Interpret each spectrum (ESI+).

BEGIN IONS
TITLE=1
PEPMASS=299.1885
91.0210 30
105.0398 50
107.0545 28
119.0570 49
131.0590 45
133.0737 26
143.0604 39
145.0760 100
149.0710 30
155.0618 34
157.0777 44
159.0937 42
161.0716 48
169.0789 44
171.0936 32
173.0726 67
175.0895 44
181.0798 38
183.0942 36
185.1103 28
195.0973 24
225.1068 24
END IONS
Unknown. RT 2.0 min.

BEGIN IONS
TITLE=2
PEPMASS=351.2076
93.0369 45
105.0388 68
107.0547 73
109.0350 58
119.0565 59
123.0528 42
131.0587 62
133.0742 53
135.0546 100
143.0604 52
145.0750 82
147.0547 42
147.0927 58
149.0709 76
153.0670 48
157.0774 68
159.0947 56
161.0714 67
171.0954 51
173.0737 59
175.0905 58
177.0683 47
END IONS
Unassigned. RT 2.0 min.

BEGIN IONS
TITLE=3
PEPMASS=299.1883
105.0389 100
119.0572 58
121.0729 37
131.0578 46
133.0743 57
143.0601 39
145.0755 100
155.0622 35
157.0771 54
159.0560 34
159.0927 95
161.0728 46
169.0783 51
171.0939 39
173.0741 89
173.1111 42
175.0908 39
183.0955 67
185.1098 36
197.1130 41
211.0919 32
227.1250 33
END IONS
No annotation. RT 2.0 min.

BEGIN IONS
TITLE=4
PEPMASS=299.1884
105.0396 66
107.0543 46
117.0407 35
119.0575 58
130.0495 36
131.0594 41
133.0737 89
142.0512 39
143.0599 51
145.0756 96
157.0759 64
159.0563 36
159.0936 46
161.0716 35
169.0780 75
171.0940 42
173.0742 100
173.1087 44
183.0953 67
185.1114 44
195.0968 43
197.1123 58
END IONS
Unknown. RT 2.0 min.

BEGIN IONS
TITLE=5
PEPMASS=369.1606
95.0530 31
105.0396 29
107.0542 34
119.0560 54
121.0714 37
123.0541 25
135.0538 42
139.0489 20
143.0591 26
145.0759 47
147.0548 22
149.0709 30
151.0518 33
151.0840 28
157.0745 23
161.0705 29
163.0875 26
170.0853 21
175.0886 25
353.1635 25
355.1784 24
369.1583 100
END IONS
No annotation. RT 2.0 min.

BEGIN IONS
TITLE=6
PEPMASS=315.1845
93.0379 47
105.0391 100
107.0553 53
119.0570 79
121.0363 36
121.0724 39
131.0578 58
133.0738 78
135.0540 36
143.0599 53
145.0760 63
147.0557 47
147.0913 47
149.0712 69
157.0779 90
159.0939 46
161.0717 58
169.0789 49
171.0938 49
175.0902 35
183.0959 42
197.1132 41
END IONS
Unknown. RT 2.0 min.

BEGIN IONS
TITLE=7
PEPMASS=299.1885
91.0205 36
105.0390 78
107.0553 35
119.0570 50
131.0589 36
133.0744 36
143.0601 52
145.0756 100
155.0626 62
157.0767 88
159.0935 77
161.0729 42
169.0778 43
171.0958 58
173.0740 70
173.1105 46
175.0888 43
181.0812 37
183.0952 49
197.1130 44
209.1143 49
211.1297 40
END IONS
No confident match or formula. RT 2.1 min.

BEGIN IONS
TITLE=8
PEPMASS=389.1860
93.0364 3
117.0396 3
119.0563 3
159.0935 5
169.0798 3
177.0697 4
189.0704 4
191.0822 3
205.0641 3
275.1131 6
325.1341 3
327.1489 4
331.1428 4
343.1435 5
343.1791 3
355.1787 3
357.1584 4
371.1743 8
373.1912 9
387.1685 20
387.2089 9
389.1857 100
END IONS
Precursor loses H2O to 371.1743, CH4O to 357.1584, CH2O2 to 343.1791, C2H6O to 343.1435. RT 2.1 min.

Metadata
Species: Sarcophyton glaucum
Instrument: maXis
Extract: dichloromethane-methanol (1:1)
Latitude and longitude as deposited: 7.27 N, 134.53 E
Material: soft coral tissue, dried
Method: C18 reverse phase, ESI positive, maXis
Genotype: clade D
Data set: Sarcophyton coral samples from Palau
